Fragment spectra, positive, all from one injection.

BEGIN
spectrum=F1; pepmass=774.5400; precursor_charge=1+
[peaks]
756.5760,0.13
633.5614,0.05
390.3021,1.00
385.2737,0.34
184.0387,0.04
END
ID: Ion formula C45H77NO7P+; adduct and structure open. This scan alone may not settle the call. Confidence 0.96. Retention time: 42.3 min.
Assigned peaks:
  184.0387: C11H6NO2+
  385.2737: C25H37O3+
  633.5614: C44H73O2+

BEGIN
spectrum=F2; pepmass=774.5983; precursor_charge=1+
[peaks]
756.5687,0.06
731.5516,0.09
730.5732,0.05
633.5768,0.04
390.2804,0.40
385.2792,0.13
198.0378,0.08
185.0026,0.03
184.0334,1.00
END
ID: Tentative composition C43H85NO8P+. This scan alone may not settle the call. Retention time: 44.0 min.

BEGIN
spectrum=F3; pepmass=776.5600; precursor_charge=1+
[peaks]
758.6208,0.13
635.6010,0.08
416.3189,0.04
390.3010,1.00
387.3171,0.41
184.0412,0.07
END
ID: Ion formula C45H79NO7P+; adduct and structure open. Class: Glycerophospholipids. This scan alone may not settle the call. Confidence 0.97. Retention time: 44.1 min.
Assigned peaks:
  390.3010: C24H40NO3+

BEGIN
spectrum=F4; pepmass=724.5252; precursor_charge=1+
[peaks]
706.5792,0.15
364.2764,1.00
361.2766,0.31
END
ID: Tentative composition C41H75NO7P+. Class: Glycerophospholipids. Confidence 0.84. Retention time: 43.8 min.
Assigned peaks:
  361.2766: C26H35N+•

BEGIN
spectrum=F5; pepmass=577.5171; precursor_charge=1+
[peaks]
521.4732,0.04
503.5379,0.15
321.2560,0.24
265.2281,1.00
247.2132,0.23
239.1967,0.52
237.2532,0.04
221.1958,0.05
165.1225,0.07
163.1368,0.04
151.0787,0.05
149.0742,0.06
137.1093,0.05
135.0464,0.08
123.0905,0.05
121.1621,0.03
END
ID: Ion formula C37H69O4+; adduct and structure open. This scan alone may not settle the call. Some main peaks are unassigned, so the spectrum may be mixed. Retention time: 44.5 min.

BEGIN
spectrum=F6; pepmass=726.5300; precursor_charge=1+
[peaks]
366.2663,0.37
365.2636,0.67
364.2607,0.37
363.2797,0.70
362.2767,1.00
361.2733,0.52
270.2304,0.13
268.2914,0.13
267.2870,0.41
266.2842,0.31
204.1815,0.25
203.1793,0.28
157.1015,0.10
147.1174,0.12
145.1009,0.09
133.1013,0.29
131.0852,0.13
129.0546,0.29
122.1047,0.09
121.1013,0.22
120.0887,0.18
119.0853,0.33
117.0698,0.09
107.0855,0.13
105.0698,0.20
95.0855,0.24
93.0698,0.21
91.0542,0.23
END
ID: By mass alone: 157.1015 C12H13+, 147.1174 C11H15+, 145.1009 C11H13+, 133.1013 C10H13+, 131.0852 C10H11+, 129.0546 C6H9O3+, 121.1013 C9H13+, 119.0853 C9H11+, 117.0698 C9H9+, 107.0855 C8H11+, 105.0698 C8H9+, 95.0855 C7H11+, 93.0698 C7H9+, 91.0542 C7H7+. Possible markers: 91.0542 (benzyl or tropylium). Retention time: 42.4 min.

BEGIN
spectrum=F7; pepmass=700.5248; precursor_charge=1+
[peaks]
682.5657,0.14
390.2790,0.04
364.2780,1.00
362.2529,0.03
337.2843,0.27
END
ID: Tentative composition C39H75NO7P+. This scan alone may not settle the call. Retention time: 43.5 min.

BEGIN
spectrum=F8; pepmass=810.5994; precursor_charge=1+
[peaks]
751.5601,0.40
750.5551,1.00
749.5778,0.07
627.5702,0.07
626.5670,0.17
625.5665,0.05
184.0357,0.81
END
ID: Tentatively the lipid PC 38:4 (C46H84NO8P, [M+H]+). This scan alone may not settle the call. Confidence 0.68. Retention time: 43.5 min.
Assigned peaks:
  184.0357: C8H8O5+•
  625.5665: C39H78O3P+
  626.5670: C45H72N+
  750.5551: C44H79O7P+•

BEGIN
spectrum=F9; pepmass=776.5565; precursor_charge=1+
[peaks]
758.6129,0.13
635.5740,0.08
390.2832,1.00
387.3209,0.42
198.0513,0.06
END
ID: Ion formula C45H79NO7P+; adduct and structure open. This scan alone may not settle the call. Retention time: 43.2 min.

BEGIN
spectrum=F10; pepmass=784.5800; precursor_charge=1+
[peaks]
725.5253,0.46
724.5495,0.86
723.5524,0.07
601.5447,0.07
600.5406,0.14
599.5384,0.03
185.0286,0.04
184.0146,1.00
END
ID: Tentative composition C44H83NO8P+. This scan alone may not settle the call. Some main peaks are unassigned, so the spectrum may be mixed. Retention time: 44.1 min.

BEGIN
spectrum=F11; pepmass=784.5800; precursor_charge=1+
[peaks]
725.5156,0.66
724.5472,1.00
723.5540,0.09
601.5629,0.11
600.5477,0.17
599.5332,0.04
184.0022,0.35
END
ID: Tentative composition C44H83NO8P+. This scan alone may not settle the call. Retention time: 43.0 min.

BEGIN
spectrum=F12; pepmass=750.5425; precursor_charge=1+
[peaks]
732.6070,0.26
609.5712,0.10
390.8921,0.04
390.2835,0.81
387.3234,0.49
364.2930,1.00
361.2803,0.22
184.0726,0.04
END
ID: Tentative composition C43H77NO7P+. This scan alone may not settle the call. Retention time: 44.3 min.

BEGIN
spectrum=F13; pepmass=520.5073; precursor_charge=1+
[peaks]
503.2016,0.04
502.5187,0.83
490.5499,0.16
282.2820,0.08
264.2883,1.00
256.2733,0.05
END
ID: Ion formula C34H66NO2+; adduct and structure open. This scan alone may not settle the call. Some main peaks are unassigned, so the spectrum may be mixed. Retention time: 43.9 min.

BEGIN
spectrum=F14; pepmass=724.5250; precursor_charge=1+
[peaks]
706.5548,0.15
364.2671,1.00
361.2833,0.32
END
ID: Ion formula C41H75NO7P+; adduct and structure open. Retention time: 42.7 min.

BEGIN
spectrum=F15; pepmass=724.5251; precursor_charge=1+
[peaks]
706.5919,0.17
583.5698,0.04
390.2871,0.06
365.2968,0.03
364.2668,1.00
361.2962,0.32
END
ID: Ion formula C41H75NO7P+; adduct and structure open. This scan alone may not settle the call. Retention time: 41.7 min.

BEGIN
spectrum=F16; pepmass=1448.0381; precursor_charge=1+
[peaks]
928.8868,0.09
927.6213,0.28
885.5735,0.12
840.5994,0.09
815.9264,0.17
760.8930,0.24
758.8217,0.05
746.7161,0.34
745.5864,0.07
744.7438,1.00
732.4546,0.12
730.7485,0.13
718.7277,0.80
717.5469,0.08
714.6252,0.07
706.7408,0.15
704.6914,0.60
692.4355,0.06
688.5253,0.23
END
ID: Tentative composition C82H149N2O14P2+. Another ion of the same compound would help confirm this. Some main peaks are unassigned, so the spectrum may be mixed. Retention time: 43.0 min.

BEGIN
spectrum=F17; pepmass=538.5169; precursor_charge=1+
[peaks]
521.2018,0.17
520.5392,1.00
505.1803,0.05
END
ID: Ion formula C34H68NO3+; adduct and structure open. This scan alone may not settle the call. Some main peaks are unassigned, so the spectrum may be mixed. Retention time: 44.0 min.

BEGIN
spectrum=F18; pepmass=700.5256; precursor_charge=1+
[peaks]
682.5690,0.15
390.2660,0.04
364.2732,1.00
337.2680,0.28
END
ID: Ion formula C39H75NO7P+; adduct and structure open. This scan alone may not settle the call. Confidence 0.97. Retention time: 44.6 min.

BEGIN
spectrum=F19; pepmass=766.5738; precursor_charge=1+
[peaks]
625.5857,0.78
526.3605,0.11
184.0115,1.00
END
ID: Tentative composition C44H81NO7P+. This scan alone may not settle the call. Retention time: 41.6 min.

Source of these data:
Organism or sample type: Homo sapiens
MS platform: LTQ Orbitrap Velos
Preparation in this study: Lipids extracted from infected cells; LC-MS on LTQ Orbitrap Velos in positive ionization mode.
Treatment: icSARS-CoV delta ORF6 mutant infection
Method: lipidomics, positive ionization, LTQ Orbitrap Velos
Dose: MOI 5
Strain: 2B4
Material: cells
Time: 48 h post-infection
Dataset: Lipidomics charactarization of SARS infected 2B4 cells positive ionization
